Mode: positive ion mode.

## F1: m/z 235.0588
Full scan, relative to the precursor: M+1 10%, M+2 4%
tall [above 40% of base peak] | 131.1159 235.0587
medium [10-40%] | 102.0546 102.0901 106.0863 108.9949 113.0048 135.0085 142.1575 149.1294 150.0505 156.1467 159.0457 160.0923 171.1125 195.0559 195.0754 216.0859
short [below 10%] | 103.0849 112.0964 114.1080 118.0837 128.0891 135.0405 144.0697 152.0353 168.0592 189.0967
Low-mass fragments fit 106.0863 C4H12NO2+, 103.0849 C4H11N2O+, 102.0546 C4H8NO2+. RT 659 s. Energy setting: 16.

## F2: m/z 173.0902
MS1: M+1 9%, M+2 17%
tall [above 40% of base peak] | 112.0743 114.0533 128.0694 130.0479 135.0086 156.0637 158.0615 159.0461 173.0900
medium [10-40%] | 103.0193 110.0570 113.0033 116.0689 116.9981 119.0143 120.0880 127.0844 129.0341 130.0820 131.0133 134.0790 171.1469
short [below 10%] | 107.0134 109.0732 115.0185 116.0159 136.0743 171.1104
Tentative composition C7H13N2O3+. The call may need more than this one scan. RT 660 s. Energy setting: 11.

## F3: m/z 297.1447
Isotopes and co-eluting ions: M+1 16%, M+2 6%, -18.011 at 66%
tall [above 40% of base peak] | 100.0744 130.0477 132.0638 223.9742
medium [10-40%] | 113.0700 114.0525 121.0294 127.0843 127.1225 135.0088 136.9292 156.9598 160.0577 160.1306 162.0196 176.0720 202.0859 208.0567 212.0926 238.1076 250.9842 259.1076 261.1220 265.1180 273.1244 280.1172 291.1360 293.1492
Mass differences fit NH3 to 280.1172, CH4O to 265.1180. Low-mass fragments fit 132.0638 C5H10NO3+, 127.1225 C7H15N2+, 113.0700 C5H9N2O+. RT 651 s. Energy setting: 21.

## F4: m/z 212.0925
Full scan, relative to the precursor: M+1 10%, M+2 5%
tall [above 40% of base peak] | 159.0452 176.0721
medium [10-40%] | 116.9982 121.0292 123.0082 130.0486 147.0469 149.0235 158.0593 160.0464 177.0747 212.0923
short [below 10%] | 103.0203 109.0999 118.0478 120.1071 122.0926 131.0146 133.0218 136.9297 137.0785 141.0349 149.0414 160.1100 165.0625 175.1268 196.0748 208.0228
Mass differences fit 2 H2O to 176.0721, C3H9NO2 to 121.0292. Low-mass fragments fit 130.0486 C5H8NO3+. Formula candidates: C7H18NO4S+, score 0.26. RT 659 s. Energy setting: 14.5.

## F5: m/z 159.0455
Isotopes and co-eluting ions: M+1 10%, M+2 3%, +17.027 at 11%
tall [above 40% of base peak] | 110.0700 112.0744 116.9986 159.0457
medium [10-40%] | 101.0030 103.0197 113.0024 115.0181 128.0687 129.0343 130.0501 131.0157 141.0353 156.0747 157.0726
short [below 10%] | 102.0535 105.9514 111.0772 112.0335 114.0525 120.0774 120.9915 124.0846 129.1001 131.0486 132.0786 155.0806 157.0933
Tentative composition C7H11O2S+. Possibly formed in the source. RT 660 s. Energy setting: 10.

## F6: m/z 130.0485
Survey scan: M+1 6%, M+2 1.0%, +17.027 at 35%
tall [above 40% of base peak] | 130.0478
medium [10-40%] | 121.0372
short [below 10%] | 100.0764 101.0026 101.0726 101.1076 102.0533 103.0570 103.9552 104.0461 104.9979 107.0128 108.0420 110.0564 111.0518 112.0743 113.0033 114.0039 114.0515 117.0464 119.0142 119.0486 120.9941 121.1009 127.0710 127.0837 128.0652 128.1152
Tentative composition C5H8NO3+. A better scan would help confirm this. RT 659 s. Energy setting: 8.

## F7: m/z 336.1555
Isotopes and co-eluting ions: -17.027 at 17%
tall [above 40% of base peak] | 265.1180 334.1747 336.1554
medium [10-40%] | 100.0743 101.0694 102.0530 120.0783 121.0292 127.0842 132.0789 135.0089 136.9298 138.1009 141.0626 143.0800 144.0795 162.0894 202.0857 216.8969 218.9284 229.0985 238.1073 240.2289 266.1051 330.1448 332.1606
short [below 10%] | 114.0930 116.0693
Low-mass fragments fit 144.0795 C10H10N+, 143.0800 C6H11N2O2+, 138.1009 C7H12N3+, 132.0789 C9H10N+, 116.0693 C5H10NO2+, 101.0694 C4H9N2O+. RT 654 s. Energy setting: 24.

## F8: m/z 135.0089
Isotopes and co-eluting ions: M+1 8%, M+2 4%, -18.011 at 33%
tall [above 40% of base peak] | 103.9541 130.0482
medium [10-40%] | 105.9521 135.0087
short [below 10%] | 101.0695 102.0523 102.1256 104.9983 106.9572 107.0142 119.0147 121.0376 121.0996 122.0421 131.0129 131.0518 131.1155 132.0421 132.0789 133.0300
Unassigned. RT 651 s. Energy setting: 8.

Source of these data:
Sample origin: Homo sapiens
Mass spectrometer: Agilent 6550 QTOF
Method: HILIC positive mode
Material: follicular fluid
This injection: fertility status: Control; sample source: Follicular fluid
Title: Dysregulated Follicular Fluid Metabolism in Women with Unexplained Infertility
